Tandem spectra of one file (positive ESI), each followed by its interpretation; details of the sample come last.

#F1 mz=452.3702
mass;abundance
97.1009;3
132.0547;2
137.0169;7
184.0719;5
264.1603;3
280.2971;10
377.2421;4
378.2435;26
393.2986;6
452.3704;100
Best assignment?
Losses from the precursor: C3H9N to 393.2986. Fragments with one fitting formula: 132.0547 C7H6N3+, 97.1009 C7H13+. Formula: undetermined. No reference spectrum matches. Elutes at 24.4 min.

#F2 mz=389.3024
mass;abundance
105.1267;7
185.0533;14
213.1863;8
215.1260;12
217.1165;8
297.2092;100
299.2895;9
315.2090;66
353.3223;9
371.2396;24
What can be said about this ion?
Ion formula C25H41O3+; adduct and structure open. A better scan would help confirm this. Much of the strong signal is not assigned to this ion. Elutes at 24.4 min.

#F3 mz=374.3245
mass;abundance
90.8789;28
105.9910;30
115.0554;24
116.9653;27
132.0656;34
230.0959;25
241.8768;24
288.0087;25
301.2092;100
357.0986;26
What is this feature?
Ion formula probably C21H44NO4+. A better scan would help confirm this. Elutes at 24.5 min.

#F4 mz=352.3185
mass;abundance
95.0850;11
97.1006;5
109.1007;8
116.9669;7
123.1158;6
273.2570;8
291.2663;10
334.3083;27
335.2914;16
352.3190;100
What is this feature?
C22H42NO2+; most likely C22H41NO2 as [M+H]+. No structure assigned. Elutes at 24.6 min.
Annotated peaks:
  352.3190 C22H42NO2+ (precursor)
  335.2914 C22H39O2+ (NH3 lost)
  334.3083 C22H40NO+ (H2O lost)
  291.2663 C20H35O+ (C2H7NO lost)
  273.2570 C20H33+ (C2H9NO2 lost)
  123.1158 C9H15+
  109.1007 C8H13+
  97.1006 C7H13+
  95.0850 C7H11+

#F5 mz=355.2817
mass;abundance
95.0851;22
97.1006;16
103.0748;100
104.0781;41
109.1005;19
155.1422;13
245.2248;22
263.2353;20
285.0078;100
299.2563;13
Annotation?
C21H39O4+; most likely C21H38O4 as [M+H]+. No structure assigned. Elutes at 24.8 min.
Annotated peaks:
  299.2563 C18H35O3+ (C3H4O lost)
  263.2353 C18H31O+ (C3H8O3 lost)
  245.2248 C18H29+
  155.1422 C10H19O+
  109.1005 C8H13+
  103.0748 C5H11O2+
  97.1006 C7H13+
  95.0851 C7H11+

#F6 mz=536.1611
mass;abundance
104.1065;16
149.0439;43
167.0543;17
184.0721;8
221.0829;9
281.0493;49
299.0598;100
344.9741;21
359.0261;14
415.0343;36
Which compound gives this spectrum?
Fragments with one fitting formula: 149.0439 C5H9O5+, 104.1065 C5H14NO+. Possible markers: 104.1065 (choline). Formula: undetermined. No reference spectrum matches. Elutes at 24.8 min.

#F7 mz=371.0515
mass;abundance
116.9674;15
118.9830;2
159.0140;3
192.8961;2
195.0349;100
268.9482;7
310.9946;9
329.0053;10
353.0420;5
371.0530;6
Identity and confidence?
Reads as metal adduct ion. Elutes at 25.0 min.

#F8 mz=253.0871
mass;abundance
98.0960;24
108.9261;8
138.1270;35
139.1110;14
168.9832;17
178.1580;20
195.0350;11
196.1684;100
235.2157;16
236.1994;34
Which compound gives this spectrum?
Fragments with one fitting formula: 139.1110 C9H15O+. Formula: undetermined. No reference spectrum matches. Elutes at 25.2 min.

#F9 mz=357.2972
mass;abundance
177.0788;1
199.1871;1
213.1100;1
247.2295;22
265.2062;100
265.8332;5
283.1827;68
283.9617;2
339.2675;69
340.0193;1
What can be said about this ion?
Ion formula C21H41O4+; adduct and structure open. A better scan would help confirm this. Much of the strong signal is not assigned to this ion. Elutes at 25.3 min.

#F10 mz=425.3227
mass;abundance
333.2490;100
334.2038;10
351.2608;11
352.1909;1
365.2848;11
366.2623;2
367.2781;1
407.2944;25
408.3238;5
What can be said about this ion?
Ion formula C25H45O5+; adduct and structure open. A better scan would help confirm this. Much of the strong signal is not assigned to this ion. Elutes at 25.4 min.

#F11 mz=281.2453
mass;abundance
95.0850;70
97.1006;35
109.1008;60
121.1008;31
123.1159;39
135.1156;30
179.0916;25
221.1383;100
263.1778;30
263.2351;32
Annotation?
Ion formula C18H33O2+; adduct and structure open. Elutes at 25.4 min.
Annotated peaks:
  263.2351 C18H31O+ (H2O lost)
  135.1156 C10H15+
  123.1159 C9H15+
  121.1008 C9H13+
  109.1008 C8H13+
  97.1006 C7H13+
  95.0850 C7H11+

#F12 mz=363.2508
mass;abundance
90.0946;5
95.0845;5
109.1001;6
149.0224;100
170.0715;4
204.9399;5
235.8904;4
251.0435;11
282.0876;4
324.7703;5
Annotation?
Ranked ion formulas (unconfirmed): C22H35O4+ 0.54. Top candidate: [M+H]+ of C22H34O4. Assuming C22H35O4+: fragments: 149.0224 C8H5O3+, 109.1001 C8H13+, 95.0845 C7H11+. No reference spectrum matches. Elutes at 25.4 min.

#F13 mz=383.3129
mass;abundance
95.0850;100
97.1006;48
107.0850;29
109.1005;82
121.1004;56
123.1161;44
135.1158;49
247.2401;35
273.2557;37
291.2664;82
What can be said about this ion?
Tentatively the lipid MG 20:2 (C23H42O4, [M+H]+). Elutes at 25.6 min.
Annotated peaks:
  291.2664 C20H35O+ (C3H8O3 lost)
  273.2557 C20H33+
  247.2401 C18H31+
  135.1158 C10H15+
  123.1161 C9H15+
  121.1004 C9H13+
  109.1005 C8H13+
  107.0850 C8H11+
  97.1006 C7H13+
  95.0850 C7H11+

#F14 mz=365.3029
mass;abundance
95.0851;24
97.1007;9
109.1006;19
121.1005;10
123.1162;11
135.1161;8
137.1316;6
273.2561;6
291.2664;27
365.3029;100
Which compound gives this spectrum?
Tentatively the lipid MG 20:2 (C23H42O4, [M+H-H2O]+). Elutes at 25.7 min.
Annotated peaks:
  365.3029 C23H41O3+ (precursor)
  291.2664 C20H35O+ (C3H6O2 lost)
  273.2561 C20H33+ (C3H8O3 lost)
  137.1316 C10H17+
  135.1161 C10H15+
  123.1162 C9H15+
  121.1005 C9H13+
  109.1006 C8H13+
  97.1007 C7H13+
  95.0851 C7H11+

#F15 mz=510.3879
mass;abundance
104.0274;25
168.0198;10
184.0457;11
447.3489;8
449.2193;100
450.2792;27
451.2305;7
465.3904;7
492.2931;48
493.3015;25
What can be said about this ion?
Ion formula probably C26H57NO6P+. Much of the strong signal is not assigned to this ion. Elutes at 25.9 min.

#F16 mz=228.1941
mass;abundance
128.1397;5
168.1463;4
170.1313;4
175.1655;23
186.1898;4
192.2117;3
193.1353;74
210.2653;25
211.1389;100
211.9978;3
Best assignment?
Ion formula C13H26NO2+; adduct and structure open. A better scan would help confirm this. Much of the strong signal is not assigned to this ion. Elutes at 26.0 min.

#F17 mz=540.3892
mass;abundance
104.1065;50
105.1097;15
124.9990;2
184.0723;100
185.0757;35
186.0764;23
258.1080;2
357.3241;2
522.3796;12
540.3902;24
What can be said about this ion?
Losses from the precursor: H2O to 522.3796. Fragments with one fitting formula: 104.1065 C5H14NO+. Possible markers: 104.1065 (choline). Formula: undetermined. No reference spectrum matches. Elutes at 26.0 min.

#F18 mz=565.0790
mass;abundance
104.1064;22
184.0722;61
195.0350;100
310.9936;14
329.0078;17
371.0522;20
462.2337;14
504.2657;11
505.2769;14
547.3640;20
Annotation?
Fragments with one fitting formula: 104.1064 C5H14NO+. Possible markers: 104.1064 (choline). Formula: undetermined. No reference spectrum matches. Elutes at 26.0 min.

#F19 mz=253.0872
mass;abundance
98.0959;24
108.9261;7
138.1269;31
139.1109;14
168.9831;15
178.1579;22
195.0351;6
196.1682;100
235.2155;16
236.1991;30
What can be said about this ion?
Fragments with one fitting formula: 139.1109 C9H15O+. Formula: undetermined. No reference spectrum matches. Elutes at 26.2 min.

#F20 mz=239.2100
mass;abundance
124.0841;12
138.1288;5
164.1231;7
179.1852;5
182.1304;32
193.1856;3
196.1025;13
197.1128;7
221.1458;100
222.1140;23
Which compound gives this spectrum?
Ion formula C14H27N2O+; adduct and structure open. A better scan would help confirm this. Much of the strong signal is not assigned to this ion. Elutes at 26.3 min.

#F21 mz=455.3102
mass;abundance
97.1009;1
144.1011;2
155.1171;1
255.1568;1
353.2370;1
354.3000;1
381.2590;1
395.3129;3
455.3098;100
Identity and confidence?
Fragments with one fitting formula: 155.1171 C8H15N2O+, 144.1011 C7H14NO2+, 97.1009 C7H13+. Formula: undetermined. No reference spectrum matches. Elutes at 26.4 min.

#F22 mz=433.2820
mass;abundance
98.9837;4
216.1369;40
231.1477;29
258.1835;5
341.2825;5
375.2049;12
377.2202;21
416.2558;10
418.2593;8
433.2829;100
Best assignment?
Tentatively CCOc1ccc2c(c1)C(C)=CC(C)(C)N2c1cc(OCC)cc2c1NC(C)(C)C=C2C (C28H36N2O2, [M+H]+). Class: Quinolines and derivatives. Elutes at 26.6 min.
Candidates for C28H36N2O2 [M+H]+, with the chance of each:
  CCOc1ccc2c(c1)C(C)=CC(C)(C)N2c1cc(OCC)cc2c1NC(C)(C)C=C2C: 62%
  something else: 38%
Annotated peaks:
  433.2829 C28H37N2O2+ (precursor)
  418.2593 C27H34N2O2+•
  416.2558 C28H34NO2+ (NH3 lost)
  377.2202 C24H29N2O2+ (C4H8 lost)
  375.2049 C24H27N2O2+ (C4H10 lost)
  258.1835 C17H24NO+
  231.1477 C14H19N2O+
  216.1369 C14H18NO+

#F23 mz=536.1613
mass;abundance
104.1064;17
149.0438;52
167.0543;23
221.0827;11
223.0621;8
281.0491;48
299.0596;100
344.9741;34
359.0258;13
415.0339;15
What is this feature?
Fragments with one fitting formula: 149.0438 C5H9O5+, 104.1064 C5H14NO+. Possible markers: 104.1064 (choline). Formula: undetermined. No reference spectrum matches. Elutes at 26.8 min.

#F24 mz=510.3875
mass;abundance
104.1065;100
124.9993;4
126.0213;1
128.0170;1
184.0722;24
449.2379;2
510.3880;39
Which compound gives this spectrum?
Probably LPC O-18:0, C26H56NO6P, as [M+H]+. Elutes at 27.0 min.
Annotated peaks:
  510.3880 C26H57NO6P+ (precursor)
  184.0722 C5H15NO4P+
  124.9993 C2H6O4P+
  104.1065 C5H14NO+

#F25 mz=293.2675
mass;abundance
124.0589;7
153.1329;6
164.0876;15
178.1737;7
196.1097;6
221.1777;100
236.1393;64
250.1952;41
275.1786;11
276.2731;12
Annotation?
Ion formula C17H33N4+; adduct and structure open. A better scan would help confirm this. Much of the strong signal is not assigned to this ion. Elutes at 27.0 min.

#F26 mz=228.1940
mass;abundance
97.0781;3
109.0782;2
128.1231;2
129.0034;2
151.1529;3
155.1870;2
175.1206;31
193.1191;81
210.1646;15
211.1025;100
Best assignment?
Ion formula probably C13H26NO2+. Much of the strong signal is not assigned to this ion. Elutes at 27.2 min.

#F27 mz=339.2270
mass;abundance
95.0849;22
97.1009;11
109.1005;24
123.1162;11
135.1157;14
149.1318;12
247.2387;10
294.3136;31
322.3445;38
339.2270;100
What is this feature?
Ion formula probably C21H32NaO2+. Elutes at 27.2 min.
Annotated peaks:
  339.2270 C21H32NaO2+ (precursor)
  149.1318 C11H17+
  135.1157 C10H15+
  123.1162 C9H15+
  109.1005 C8H13+
  97.1009 C7H13+
  95.0849 C7H11+

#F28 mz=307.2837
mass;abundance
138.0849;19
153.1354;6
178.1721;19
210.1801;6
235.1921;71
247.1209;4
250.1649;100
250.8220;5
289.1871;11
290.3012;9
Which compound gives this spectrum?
Ion formula C18H35N4+; adduct and structure open. A better scan would help confirm this. Much of the strong signal is not assigned to this ion. Elutes at 27.8 min.

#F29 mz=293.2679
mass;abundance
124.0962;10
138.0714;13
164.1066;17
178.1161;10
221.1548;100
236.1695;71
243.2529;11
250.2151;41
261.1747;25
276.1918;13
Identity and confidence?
Ion formula C17H33N4+; adduct and structure open. A better scan would help confirm this. Much of the strong signal is not assigned to this ion. Elutes at 28.0 min.

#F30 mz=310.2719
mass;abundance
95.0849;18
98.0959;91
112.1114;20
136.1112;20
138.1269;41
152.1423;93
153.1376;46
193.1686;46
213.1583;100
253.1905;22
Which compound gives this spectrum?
Ion formula probably C19H36NO2+. A better scan would help confirm this. Elutes at 28.1 min.
Annotated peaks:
  152.1423 C10H18N+
  138.1269 C9H16N+
  136.1112 C9H14N+
  112.1114 C7H14N+
  98.0959 C6H12N+
  95.0849 C7H11+

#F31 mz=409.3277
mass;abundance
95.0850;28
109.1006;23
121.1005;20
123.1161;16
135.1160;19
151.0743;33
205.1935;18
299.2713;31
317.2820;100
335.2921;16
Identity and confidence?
Probably MG 22:3, C25H44O4, as [M+H]+. Elutes at 28.2 min.
Annotated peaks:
  335.2921 C22H39O2+ (C3H6O2 lost)
  317.2820 C22H37O+ (C3H8O3 lost)
  299.2713 C22H35+
  205.1935 C15H25+
  151.0743 C9H11O2+
  135.1160 C10H15+
  123.1161 C9H15+
  121.1005 C9H13+
  109.1006 C8H13+
  95.0850 C7H11+

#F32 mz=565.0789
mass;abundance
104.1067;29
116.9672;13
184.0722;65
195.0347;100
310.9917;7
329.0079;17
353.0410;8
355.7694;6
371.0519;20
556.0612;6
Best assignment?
Tentatively dTDP-D-glucose, Cc1cn(C2CC(O)C(COP(=O)(O)OP(=O)(O)OC3OC(CO)C(O)C(O)C3O)O2)c(=O)[nH]c1=O or a related isomer (C16H26N2O16P2, [M+H]+). A better scan would help confirm this. Elutes at 28.2 min.
Candidates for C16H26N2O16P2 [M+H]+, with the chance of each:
  dTDP-D-glucose, Cc1cn(C2CC(O)C(COP(=O)(O)OP(=O)(O)OC3OC(CO)C(O)C(O)C3O)O2)c(=O)[nH]c1=O: 52%
  something else: 48%
Annotated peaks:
  353.0410 C15H14O8P+
  329.0079 C7H9N2O13+
  310.9917 C5H13O11P2+
  184.0722 C5H15NO4P+
  104.1067 C5H14NO+

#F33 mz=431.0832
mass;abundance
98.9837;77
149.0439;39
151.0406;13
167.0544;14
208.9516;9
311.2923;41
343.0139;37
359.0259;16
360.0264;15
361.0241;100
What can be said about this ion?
Reads as metal adduct ion. Elutes at 28.2 min.

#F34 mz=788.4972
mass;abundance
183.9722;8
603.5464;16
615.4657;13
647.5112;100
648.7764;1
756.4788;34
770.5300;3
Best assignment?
Tentatively the lipid PE 36:4;O3 (C41H74NO11P, [M+H]+). A better scan would help confirm this. Elutes at 28.3 min.
Annotated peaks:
  756.4788 C40H71NO10P+ (CH4O lost)
  647.5112 C40H72O4P+

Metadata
Organism or sample type: Mus musculus
Strain: C57BL/6J
Material: lung
Method: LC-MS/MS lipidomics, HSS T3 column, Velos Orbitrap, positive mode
Study: Lipidomics reveals dramatic lipid compositional changes in the maturing postnatal lung
Tags: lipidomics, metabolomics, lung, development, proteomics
